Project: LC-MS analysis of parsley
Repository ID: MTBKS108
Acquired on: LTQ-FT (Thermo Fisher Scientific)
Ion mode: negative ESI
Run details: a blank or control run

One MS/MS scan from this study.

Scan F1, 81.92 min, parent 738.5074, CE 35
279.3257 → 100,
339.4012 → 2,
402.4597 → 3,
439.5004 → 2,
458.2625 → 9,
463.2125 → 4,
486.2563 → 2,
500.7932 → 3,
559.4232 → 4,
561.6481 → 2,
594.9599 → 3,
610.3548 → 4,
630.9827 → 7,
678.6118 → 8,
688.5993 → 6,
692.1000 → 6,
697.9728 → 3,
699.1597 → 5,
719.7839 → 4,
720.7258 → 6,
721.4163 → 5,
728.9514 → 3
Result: Best ion formula, uncertain: C41H73NO8P-. Some main peaks are unassigned, so the spectrum may be mixed.
